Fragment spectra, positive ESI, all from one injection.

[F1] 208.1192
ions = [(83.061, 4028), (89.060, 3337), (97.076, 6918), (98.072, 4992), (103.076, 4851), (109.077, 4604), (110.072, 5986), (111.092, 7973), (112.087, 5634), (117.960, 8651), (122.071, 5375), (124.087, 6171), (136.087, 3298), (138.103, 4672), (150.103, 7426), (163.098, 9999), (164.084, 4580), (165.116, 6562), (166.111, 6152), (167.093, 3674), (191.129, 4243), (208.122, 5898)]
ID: Losses from the precursor: CH3NO to 163.098. Ion formula probably C9H14N5O+. This ion alone may not settle the call. Retention 9.3 min.

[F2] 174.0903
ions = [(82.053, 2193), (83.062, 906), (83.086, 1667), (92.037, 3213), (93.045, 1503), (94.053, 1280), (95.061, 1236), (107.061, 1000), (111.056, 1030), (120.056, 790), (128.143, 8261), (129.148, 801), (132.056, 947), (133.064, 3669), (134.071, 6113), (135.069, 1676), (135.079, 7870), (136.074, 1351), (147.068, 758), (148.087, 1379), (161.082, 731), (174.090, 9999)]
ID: Fragments with one fitting formula: 83.086 C6H11+, 83.062 C4H7N2+. Retention 9.4 min.

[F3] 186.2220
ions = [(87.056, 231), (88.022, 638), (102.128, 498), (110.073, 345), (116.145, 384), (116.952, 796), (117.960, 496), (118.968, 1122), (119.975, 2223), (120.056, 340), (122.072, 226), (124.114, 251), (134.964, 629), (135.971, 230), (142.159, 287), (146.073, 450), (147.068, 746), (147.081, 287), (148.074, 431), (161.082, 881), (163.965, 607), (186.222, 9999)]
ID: Ion formula probably C12H28N+. May be an in-source fragment. Retention 9.2 min.

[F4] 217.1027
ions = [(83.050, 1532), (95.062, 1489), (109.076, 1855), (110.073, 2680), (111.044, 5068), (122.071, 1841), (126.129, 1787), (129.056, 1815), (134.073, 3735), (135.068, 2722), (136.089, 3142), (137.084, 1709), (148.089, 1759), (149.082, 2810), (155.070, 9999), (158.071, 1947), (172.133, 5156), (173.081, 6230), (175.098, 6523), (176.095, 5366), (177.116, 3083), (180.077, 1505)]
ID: Fragments with one fitting formula: 126.129 C8H16N+, 95.062 C5H7N2+. Retention 9.3 min.

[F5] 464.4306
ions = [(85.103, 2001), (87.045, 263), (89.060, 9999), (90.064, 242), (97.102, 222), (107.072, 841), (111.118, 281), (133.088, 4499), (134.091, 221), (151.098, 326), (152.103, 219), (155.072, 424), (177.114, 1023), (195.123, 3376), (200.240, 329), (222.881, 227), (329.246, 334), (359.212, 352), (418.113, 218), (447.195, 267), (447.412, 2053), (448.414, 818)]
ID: Assigned ions: 195.123 C8H19O5+, 107.072 C4H11O3+, 85.103 C6H13+. [M+NH4]+ of C26H54O5; a weak lead is 2-[2-[2-(2-octadecoxyethoxy)ethoxy]ethoxy]ethanol, CCCCCCCCCCCCCCCCCCOCCOCCOCCOCCO or something close to it. Class: Organooxygen compounds. Retention 9.4 min.
Candidates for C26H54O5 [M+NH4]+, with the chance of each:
2-[2-[2-(2-octadecoxyethoxy)ethoxy]ethoxy]ethanol, CCCCCCCCCCCCCCCCCCOCCOCCOCCOCCO, p=68%
something else, p=32%

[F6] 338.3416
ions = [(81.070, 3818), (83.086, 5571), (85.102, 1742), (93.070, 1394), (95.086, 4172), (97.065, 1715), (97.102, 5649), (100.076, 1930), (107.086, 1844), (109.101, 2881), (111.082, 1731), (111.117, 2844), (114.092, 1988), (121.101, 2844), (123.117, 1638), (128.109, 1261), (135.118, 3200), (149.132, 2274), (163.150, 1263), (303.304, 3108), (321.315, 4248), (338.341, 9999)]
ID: Losses from the precursor: NH3 to 321.315, H2O + NH3 to 303.304. Peaks explained: 97.102 C7H13+, 83.086 C6H11+. Ion C22H44NO+, likely [M+H]+ of C22H43NO; structure open. Retention 9.2 min.

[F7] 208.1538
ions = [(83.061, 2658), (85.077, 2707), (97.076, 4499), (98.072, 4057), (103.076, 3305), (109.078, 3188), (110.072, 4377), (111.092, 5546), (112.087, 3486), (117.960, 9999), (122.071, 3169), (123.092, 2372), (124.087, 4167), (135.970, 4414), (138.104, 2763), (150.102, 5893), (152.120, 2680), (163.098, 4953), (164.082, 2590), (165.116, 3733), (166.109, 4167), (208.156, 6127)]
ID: Losses from the precursor: C3H6 to 166.109, C2H7N to 163.098. Peaks explained: 150.102 C8H12N3+, 111.092 C6H11N2+. Ion formula probably C10H18N5+. Retention 9.1 min.

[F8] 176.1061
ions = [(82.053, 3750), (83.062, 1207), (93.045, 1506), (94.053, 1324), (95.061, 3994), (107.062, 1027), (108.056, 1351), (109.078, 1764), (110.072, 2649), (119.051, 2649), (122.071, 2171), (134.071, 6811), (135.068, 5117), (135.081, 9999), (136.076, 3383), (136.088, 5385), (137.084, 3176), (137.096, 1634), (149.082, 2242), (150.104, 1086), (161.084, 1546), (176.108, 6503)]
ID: Ion formula probably C11H14NO+. Retention 9.2 min.

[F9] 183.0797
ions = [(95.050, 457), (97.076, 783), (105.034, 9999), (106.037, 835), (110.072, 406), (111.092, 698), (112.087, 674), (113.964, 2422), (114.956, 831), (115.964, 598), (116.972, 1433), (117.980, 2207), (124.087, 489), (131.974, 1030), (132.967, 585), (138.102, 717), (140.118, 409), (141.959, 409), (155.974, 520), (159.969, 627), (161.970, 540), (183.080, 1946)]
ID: Losses from the precursor: C6H6 to 105.034. Fragment formulas: 105.034 C7H5O+, 95.050 C6H7O+. Likely Benzophenone, O=C(c1ccccc1)c1ccccc1 (C13H10O, [M+H]+). Retention 9.4 min.
Candidates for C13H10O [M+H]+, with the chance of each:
Benzophenone, O=C(c1ccccc1)c1ccccc1, p=76%
something else, p=24%

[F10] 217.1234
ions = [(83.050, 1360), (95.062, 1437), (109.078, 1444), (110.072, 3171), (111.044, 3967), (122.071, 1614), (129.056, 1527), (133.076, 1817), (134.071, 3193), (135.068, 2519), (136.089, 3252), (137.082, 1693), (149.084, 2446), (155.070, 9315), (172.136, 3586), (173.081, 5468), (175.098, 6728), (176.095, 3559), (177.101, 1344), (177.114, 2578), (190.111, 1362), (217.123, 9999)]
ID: Fragments with one fitting formula: 109.078 C6H9N2+, 95.062 C5H7N2+. Retention 9.5 min.

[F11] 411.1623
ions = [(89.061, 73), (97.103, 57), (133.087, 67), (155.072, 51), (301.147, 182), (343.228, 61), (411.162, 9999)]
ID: Ion C18H28NaO9+, likely [M+Na]+ of C18H28O9; structure open. This ion alone may not settle the call. Retention 9.3 min.

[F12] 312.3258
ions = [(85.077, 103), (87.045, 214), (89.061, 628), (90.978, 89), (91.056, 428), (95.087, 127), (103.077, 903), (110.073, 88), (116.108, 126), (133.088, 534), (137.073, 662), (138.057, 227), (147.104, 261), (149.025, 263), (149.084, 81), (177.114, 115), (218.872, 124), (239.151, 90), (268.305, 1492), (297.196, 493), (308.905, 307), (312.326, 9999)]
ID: Main product ions: 116.108 C6H14NO+, 95.087 C7H11+. The ion is C20H42NO+. Retention 9.3 min.

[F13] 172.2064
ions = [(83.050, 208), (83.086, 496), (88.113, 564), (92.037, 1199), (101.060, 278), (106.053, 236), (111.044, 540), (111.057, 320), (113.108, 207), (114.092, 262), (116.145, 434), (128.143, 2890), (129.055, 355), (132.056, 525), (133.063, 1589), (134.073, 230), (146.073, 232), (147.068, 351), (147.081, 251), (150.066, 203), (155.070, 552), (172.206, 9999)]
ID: Losses from the precursor: C4H8 to 116.145. Ion formula probably C11H26N+. This scan alone may not settle the call. Retention 9.4 min.

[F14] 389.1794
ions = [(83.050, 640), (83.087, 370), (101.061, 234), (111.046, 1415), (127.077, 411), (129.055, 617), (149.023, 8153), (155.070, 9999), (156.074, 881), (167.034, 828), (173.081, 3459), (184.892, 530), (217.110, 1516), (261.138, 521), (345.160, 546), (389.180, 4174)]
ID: Fragments: 155.070 C8H11O3+, 149.023 C8H5O3+. [M+H]+ of C18H28O9; best candidate, uncertain: 1,4,7,14,17-pentaoxacyclotricosane-8,13,18,23-tetrone, O=C1CCCCC(=O)OCCOC(=O)CCCCC(=O)OCCOCCO1. Retention 9.4 min.
Candidates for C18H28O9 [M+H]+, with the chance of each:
1,4,7,14,17-pentaoxacyclotricosane-8,13,18,23-tetrone, O=C1CCCCC(=O)OCCOC(=O)CCCCC(=O)OCCOCCO1, p=65%
something else, p=35%

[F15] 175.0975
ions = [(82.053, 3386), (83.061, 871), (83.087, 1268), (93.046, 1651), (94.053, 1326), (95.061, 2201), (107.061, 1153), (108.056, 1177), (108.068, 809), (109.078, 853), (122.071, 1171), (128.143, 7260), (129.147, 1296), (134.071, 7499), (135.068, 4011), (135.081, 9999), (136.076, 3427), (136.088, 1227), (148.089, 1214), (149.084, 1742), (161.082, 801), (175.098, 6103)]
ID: Ion formula probably C9H11N4+. This scan alone may not settle the call. Retention 9.1 min.

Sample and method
Organism: Homo sapiens
MS platform: Q Exactive
Preparation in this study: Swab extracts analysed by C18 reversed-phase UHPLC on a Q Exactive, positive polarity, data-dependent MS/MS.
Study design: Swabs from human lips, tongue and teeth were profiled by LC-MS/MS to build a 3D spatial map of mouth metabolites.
Method: C18 RP-UHPLC, Q Exactive, positive mode
Material: mouth swab
Data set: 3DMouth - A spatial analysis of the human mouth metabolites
Tags: Human, Swab, Mouth, Teeth
Accession: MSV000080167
